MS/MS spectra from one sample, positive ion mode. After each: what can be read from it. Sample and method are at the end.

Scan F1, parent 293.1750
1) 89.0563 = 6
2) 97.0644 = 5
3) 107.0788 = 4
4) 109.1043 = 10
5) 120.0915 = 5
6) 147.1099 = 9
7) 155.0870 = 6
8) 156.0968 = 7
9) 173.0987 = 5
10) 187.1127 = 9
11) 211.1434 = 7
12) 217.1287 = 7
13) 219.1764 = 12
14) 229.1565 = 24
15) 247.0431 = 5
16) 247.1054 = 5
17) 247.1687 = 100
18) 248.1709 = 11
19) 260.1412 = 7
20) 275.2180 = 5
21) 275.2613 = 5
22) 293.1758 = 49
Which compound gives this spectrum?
C17H25O4+; most likely C17H24O4 as [M+H]+. No structure assigned. RT 236 s.
Assigned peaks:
m/z 293.1758 precursor
m/z 247.1687 C16H23O2+
m/z 229.1565 C16H21O+
m/z 219.1764 C15H23O+
m/z 187.1127 C13H15O+
m/z 155.0870 C12H11+
m/z 97.0644 C6H9O+

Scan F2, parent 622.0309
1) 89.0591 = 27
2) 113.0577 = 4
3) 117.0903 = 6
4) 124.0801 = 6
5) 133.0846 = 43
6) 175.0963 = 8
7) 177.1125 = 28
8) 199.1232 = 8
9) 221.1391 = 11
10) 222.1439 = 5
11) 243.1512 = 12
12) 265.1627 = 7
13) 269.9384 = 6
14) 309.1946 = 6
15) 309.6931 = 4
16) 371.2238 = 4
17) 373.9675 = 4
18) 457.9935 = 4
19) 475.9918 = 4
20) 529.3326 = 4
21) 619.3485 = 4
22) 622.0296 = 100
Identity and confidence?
Low-mass fragments fit 89.0591 C4H9O2+. Possible markers: 89.0591 (polyethylene glycol unit). No formula scored well. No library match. RT 237 s.

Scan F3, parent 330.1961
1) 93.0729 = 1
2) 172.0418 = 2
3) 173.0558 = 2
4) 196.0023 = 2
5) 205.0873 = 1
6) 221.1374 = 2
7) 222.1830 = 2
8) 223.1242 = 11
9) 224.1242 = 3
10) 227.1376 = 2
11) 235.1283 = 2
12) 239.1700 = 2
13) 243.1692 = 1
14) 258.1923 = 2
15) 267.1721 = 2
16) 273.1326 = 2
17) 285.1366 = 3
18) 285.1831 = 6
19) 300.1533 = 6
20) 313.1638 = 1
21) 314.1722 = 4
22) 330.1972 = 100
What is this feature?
Tentatively new fuchsin free base, CC1=CC(=C(c2ccc(N)c(C)c2)c2ccc(N)c(C)c2)C=CC1=N (C22H23N3, [M+H]+). RT 237 s.

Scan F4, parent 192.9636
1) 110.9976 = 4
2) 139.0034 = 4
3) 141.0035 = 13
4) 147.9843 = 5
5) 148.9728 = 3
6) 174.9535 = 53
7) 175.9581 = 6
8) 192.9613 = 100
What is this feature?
Mass differences fit H2O to 174.9535. Formula candidates: C5H5O4S2+ 0.25. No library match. RT 239 s.

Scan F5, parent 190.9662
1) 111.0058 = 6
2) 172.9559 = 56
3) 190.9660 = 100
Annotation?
C7H5Cl2O2+; most likely C7H4Cl2O2 as [M+H]+. No structure assigned. Likely class: Benzene and substituted derivatives. This scan alone may not settle the call. RT 240 s.
Chance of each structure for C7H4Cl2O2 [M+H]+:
2,4-Dichlorobenzoic acid, O=C(O)c1ccc(Cl)cc1Cl, p=0.28
2,6-dichlorobenzoic acid, O=C(O)c1c(Cl)cccc1Cl, p=0.11
2,5-dichlorobenzoic acid, O=C(O)c1cc(Cl)ccc1Cl, p=0.05
none of these, p=0.56
Assigned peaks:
m/z 190.9660 precursor
m/z 172.9559 C7H3Cl2O+

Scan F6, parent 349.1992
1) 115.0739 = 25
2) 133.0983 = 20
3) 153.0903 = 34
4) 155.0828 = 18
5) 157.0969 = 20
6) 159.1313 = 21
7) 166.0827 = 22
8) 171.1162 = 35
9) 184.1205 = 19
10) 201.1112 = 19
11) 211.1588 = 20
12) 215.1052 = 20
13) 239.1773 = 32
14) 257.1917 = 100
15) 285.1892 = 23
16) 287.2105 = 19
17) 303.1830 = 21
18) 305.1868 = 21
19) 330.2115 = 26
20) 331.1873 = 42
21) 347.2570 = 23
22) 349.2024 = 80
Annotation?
C20H29O5+; most likely C20H28O5 as [M+H]+. No structure assigned. RT 241 s.

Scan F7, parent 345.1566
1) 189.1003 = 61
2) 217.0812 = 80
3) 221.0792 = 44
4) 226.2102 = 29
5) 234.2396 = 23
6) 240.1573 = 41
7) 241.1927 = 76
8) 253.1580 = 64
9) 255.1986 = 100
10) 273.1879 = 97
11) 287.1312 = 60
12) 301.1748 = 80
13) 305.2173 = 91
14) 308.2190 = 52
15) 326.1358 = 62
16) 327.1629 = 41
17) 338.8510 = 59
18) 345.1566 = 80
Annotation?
Ion formula probably C16H25O8+. This scan alone may not settle the call. Some main peaks are unassigned, so the spectrum may be mixed. RT 247 s.

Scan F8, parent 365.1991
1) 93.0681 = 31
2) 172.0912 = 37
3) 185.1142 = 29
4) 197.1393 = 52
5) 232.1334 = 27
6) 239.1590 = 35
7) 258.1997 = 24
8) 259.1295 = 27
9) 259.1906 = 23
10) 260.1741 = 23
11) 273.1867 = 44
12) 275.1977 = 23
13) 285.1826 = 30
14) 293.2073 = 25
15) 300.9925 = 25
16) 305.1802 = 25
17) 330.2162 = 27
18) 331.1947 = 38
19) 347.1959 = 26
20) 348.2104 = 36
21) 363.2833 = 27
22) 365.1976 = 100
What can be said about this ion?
Ion formula probably C20H29O6+. This scan alone may not settle the call. Some main peaks are unassigned, so the spectrum may be mixed. RT 247 s.

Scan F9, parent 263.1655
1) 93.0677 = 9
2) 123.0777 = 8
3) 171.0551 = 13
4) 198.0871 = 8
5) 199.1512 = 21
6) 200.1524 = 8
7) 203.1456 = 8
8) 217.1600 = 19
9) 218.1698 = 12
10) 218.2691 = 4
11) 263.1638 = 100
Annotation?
Ion formula probably C16H23O3+. This scan alone may not settle the call. RT 247 s.

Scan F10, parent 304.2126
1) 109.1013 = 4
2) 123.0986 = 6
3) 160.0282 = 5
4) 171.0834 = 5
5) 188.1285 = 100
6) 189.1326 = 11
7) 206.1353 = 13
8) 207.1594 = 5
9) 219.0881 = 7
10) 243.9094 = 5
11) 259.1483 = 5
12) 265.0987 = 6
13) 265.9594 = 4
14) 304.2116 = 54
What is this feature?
Formula candidates: C15H30NO5+ 0.09. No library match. RT 248 s.

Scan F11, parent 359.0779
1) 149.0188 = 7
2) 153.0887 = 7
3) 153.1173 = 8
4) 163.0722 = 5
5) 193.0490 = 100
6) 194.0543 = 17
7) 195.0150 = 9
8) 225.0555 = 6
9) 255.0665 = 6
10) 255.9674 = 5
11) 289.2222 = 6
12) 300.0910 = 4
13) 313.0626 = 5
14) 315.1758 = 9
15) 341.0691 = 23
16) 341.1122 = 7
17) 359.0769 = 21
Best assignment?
Ion formula probably C18H15O8+. This scan alone may not settle the call. RT 249 s.
Assigned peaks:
m/z 359.0769 precursor
m/z 341.0691 C18H13O7+
m/z 255.0665 C15H11O4+
m/z 225.0555 C14H9O3+
m/z 195.0150 C5H7O8+
m/z 193.0490 C10H9O4+

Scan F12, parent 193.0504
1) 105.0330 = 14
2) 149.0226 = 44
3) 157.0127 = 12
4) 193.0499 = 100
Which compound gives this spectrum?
Ion formula probably C10H9O4+. RT 249 s.
Chance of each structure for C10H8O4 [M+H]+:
2,3-dimethoxybicyclo[4.2.0]octa-1(6),2,4-triene-7,8-dione, COc1ccc2c(=O)c(=O)c2c1OC, p=0.18
6-ethenoxy-3-hydroxy-3H-2-benzofuran-1-one, C=COc1ccc2c(c1)C(=O)OC2O, p=0.07
5-hydroxy-4-methoxy-1-benzofuran-2-carbaldehyde, COc1c(O)ccc2oc(C=O)cc12, p=0.04
none of these, p=0.71
Assigned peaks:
m/z 193.0499 precursor
m/z 149.0226 C8H5O3+
m/z 105.0330 C7H5O+

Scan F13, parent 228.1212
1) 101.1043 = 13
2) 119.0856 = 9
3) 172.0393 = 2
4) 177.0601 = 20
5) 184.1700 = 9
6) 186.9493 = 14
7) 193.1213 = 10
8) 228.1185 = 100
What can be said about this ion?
Ion formula probably C9H19NNaO4+. This ion alone may not settle the call. RT 249 s.

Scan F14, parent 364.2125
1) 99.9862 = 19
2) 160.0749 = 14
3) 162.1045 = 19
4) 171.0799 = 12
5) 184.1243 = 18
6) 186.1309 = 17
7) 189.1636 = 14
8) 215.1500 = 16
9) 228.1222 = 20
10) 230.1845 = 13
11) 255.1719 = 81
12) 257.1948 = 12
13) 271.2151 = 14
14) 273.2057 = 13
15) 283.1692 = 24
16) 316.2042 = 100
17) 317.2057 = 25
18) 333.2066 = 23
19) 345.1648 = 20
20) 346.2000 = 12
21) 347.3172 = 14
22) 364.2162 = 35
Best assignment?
Ion formula probably C20H30NO5+. RT 250 s.

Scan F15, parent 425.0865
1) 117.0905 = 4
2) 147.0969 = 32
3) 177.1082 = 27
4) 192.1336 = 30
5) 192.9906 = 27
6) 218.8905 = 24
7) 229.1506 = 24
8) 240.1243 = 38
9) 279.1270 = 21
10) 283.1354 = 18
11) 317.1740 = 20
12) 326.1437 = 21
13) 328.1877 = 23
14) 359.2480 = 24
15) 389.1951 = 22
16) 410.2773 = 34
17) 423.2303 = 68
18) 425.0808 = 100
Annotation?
Composition C20H18NaO9+; not identified further. This ion alone may not settle the call. Some main peaks are unassigned, so the spectrum may be mixed. RT 250 s.

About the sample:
Species: Homo sapiens
MS platform: maXis
Preparation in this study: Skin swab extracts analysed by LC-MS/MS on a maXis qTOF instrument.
Run details: material: skin swab extract
Dataset: skin swabs
Keywords: skin swabs, lesions
